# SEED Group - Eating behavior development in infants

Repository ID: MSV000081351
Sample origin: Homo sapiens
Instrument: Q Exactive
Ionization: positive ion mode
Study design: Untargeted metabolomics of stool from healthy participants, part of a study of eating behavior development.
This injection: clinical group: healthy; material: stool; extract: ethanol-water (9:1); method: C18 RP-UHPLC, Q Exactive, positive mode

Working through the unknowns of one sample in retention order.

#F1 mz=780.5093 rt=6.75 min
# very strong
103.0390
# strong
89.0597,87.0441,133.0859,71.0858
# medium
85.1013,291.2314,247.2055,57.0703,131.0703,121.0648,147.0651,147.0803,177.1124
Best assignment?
[M+NH4]+ of C39H70O14; a weak lead is CCCCCCCCCc1ccc(OCCOCCOCCOCCOCCOCCOCCOCCOCCOCCOCCOCC(=O)O)cc1 or something close to it. Likely class: Phenol ethers.
Ranked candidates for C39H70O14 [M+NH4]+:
  CCCCCCCCCc1ccc(OCCOCCOCCOCCOCCOCCOCCOCCOCCOCCOCCOCC(=O)O)cc1 43%
  CCC(C)CCC(CC)c1ccc(OCCOCCOCCOCCOCCOCCOCCOCCOCCOCCOCCOCC(=O)O)cc1 6%
  other 51%

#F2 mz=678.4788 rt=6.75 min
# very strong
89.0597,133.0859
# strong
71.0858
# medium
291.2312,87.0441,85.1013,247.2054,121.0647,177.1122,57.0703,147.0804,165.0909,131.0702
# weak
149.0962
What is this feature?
[M+NH4]+ of C35H64O11; a weak lead is CCCCCCCCCc1ccc(OCCOCCOCCOCCOCCOCCOCCOCCOCCOCCO)cc1 or something close to it. Likely class: Phenol ethers.
Ranked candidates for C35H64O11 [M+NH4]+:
  CCCCCCCCCc1ccc(OCCOCCOCCOCCOCCOCCOCCOCCOCCOCCO)cc1 18%
  CCCCCCC(C)(C)c1ccc(OCCOCCOCCOCCOCCOCCOCCOCCOCCOCCO)cc1 14%
  CC(C)CC(C)CC(C)c1ccc(OCCOCCOCCOCCOCCOCCOCCOCCOCCOCCO)cc1 6%
  other 62%

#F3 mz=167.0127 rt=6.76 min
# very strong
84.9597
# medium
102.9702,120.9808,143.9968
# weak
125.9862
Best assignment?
Likely inorganic or metal-containing ion.

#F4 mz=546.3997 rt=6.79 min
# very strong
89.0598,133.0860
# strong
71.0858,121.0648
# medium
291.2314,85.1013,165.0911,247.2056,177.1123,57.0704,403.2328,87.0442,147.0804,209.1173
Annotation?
[M+NH4]+ of C29H52O8; a weak lead is CCCCCCCCCc1ccc(OCCOCCOCCOCCOCCOCCOCCO)cc1 or something close to it. Likely class: Benzene and substituted derivatives.
Ranked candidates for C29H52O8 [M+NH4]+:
  CCCCCCCCCc1ccc(OCCOCCOCCOCCOCCOCCOCCO)cc1 22%
  CCCCCCC(C)(C)c1ccc(OCCOCCOCCOCCOCCOCCOCCO)cc1 18%
  other 60%

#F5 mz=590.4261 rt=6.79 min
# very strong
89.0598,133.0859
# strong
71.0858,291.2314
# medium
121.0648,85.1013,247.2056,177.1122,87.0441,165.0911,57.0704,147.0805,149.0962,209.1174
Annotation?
[M+NH4]+ of C31H56O9; a weak lead is CCCCCCCCCc1ccc(OCCOCCOCCOCCOCCOCCOCCOCCO)cc1 or something close to it. Likely class: Phenol ethers.
Ranked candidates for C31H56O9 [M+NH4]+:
  CCCCCCCCCc1ccc(OCCOCCOCCOCCOCCOCCOCCOCCO)cc1 30%
  CCCCCCC(C)(C)c1ccc(OCCOCCOCCOCCOCCOCCOCCOCCO)cc1 20%
  other 50%

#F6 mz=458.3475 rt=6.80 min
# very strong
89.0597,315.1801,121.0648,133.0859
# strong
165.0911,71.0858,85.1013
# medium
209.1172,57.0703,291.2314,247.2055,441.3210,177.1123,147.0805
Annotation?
Neutral losses: NH3 to 441.3210. [M+NH4]+ of C25H44O6; a weak lead is CCCCCCCCCc1ccc(OCCOCCOCCOCCOCCO)cc1 or something close to it. Likely class: Benzene and substituted derivatives.
Ranked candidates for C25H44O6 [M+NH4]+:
  CCCCCCC(C)(C)c1ccc(OCCOCCOCCOCCOCCO)cc1 28%
  CCCCCCCCCc1ccc(OCCOCCOCCOCCOCCO)cc1 14%
  other 58%

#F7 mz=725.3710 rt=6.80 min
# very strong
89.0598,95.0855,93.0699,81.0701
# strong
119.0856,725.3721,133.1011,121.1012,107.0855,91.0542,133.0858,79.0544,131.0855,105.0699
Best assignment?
Fragments with one fitting formula: 95.0855 C7H11+, 93.0699 C7H9+, 89.0598 C4H9O2+. Formula candidates: C35H58NaO14+ (score 0.21, explains 100%).

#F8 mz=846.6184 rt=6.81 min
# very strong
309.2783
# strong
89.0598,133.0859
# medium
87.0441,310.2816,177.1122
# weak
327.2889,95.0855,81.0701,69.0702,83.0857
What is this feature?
Best ion formula, uncertain: C42H88NO15+. This ion alone may not settle the call.

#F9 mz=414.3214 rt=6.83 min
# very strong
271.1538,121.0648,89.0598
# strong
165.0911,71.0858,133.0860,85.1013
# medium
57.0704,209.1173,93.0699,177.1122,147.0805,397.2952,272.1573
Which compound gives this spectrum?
[M+NH4]+ of C23H40O5; a weak lead is nonoxynol 4, CCCCCCCCCc1ccc(OCCOCCOCCOCCO)cc1 or something close to it.
Ranked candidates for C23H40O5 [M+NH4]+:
  CCCCCCC(C)(C)c1ccc(OCCOCCOCCOCCO)cc1 30%
  nonoxynol 4, CCCCCCCCCc1ccc(OCCOCCOCCOCCO)cc1 19%
  other 51%

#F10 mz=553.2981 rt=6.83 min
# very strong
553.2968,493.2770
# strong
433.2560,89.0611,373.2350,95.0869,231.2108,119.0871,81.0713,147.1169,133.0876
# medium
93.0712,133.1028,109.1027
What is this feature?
Neutral losses: C2H4O2 to 493.2770, C6H12O6 to 373.2350. Fragments with one fitting formula: 147.1169 C11H15+.

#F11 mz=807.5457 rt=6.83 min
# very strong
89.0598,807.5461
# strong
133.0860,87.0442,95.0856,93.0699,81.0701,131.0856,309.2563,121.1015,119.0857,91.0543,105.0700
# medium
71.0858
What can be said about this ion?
Best ion formula, uncertain: C42H79O14+. This ion alone may not settle the call.

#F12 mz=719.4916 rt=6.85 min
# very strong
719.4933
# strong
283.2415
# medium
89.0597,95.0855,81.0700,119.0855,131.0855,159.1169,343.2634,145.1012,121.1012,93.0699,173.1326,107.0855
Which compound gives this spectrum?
Best ion formula, uncertain: C36H72NaO12+. This ion alone may not settle the call.

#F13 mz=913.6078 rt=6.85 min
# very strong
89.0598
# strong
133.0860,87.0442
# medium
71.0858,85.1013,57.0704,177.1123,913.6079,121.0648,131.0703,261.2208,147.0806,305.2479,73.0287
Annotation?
Likely formula C44H90O17 ([M+Na]+, ion C44H90NaO17+). This ion alone may not settle the call.

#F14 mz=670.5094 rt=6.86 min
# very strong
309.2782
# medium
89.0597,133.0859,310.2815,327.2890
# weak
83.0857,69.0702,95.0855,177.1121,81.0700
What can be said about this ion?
Likely formula C34H68O11 ([M+NH4]+, ion C34H72NO11+). A better scan would help confirm this.

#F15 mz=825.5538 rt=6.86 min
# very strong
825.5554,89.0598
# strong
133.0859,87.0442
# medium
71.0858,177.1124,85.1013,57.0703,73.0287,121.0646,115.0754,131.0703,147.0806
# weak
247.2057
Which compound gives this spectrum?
Likely formula C40H82O15 ([M+Na]+, ion C40H82NaO15+). This ion alone may not settle the call.

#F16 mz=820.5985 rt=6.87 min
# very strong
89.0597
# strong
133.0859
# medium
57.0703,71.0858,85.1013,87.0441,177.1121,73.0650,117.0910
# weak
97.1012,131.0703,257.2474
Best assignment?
Likely formula C40H82O15 ([M+NH4]+, ion C40H86NO15+).
Ranked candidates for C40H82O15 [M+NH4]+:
  CCCCCCCCCCCCOCCOCCOCCOCCOCCOCCOCCOCCOCCOCCOCCOCCOCCOCCO 42%
  other 58%

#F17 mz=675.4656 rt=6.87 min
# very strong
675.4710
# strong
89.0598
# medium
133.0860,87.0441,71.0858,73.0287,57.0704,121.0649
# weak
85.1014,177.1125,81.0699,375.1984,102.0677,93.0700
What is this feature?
Best ion formula, uncertain: C36H67O11+. This ion alone may not settle the call.

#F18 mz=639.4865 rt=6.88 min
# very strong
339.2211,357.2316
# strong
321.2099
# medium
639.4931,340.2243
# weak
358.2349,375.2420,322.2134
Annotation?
Formula candidates: C34H73O6P2+ (score 0.11, explains 89%).

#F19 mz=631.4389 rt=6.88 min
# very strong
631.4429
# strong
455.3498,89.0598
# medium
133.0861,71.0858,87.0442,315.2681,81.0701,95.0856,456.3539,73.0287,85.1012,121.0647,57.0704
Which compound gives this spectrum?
Likely formula C32H64O10 ([M+Na]+, ion C32H64NaO10+). Likely class: Fatty Acyls. This ion alone may not settle the call.

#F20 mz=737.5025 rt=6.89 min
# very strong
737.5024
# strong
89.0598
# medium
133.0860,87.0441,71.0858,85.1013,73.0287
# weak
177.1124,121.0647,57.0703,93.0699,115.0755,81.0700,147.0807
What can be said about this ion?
Likely formula C36H74O13 ([M+Na]+, ion C36H74NaO13+). This ion alone may not settle the call.

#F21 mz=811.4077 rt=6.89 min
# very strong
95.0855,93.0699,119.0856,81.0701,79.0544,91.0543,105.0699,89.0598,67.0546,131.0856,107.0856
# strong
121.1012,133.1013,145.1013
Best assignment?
Best ion formula, uncertain: C39H64NaO16+. This ion alone may not settle the call.

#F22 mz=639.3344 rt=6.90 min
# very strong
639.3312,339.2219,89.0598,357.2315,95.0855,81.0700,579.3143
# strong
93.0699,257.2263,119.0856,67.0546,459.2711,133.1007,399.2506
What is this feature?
Neutral losses: C2H4O2 to 579.3143, C6H12O6 to 459.2711. Fragments with one fitting formula: 95.0855 C7H11+, 89.0598 C4H9O2+, 81.0700 C6H9+.

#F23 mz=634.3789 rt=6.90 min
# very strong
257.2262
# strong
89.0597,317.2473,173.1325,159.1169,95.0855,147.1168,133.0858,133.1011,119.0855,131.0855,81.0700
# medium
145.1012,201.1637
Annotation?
Best ion formula, uncertain: C31H56NO12+. This spectrum alone may not be enough to confirm it.

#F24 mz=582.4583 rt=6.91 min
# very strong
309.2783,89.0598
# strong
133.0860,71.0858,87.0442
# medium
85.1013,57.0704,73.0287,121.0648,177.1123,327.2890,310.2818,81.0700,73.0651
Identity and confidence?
Best ion formula, uncertain: C30H64NO9+. This ion alone may not settle the call.

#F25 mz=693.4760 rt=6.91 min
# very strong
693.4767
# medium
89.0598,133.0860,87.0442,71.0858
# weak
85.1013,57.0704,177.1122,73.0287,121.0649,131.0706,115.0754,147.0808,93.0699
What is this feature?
Fragments with one fitting formula: 89.0598 C4H9O2+, 87.0442 C4H7O2+, 71.0858 C5H11+. Formula candidates: C36H69O12+ (score 0.24, explains 97%).

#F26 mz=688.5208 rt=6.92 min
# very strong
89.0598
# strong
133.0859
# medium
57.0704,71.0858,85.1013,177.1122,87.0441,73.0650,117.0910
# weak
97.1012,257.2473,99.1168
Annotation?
[M+NH4]+ of C34H70O12; a weak lead is CCCCCCCCCCCCOCCOCCOCCOCCOCCOCCOCCOCCOCCOCCOCCO or something close to it. Likely class: Organooxygen compounds.
Ranked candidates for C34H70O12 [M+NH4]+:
  CCCCCCCCCCCCOCCOCCOCCOCCOCCOCCOCCOCCOCCOCCOCCO 57%
  other 43%

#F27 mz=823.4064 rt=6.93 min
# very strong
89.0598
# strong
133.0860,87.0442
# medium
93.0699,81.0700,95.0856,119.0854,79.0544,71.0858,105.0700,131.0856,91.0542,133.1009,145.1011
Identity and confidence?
Fragments with one fitting formula: 93.0699 C7H9+, 89.0598 C4H9O2+, 87.0442 C4H7O2+.

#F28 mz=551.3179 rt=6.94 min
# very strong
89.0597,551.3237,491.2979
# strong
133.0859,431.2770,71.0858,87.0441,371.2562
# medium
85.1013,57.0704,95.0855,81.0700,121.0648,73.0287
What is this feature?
Neutral losses: C2H4O2 to 491.2979, C6H12O6 to 371.2562. Fragments with one fitting formula: 89.0597 C4H9O2+, 87.0441 C4H7O2+, 71.0858 C5H11+. Formula candidates: C25H47N2O11+ (score 0.23, explains 100%).

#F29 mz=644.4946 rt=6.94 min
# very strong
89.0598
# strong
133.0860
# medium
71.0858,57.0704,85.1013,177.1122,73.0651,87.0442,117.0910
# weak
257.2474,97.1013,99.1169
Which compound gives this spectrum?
[M+NH4]+ of C32H66O11; a weak lead is CCCCCCCCCCCCOCCOCCOCCOCCOCCOCCOCCOCCOCCOCCO or something close to it. Likely class: Organooxygen compounds.
Ranked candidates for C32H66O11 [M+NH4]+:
  CCCCCCCCCCCCOCCOCCOCCOCCOCCOCCOCCOCCOCCOCCO 54%
  other 46%
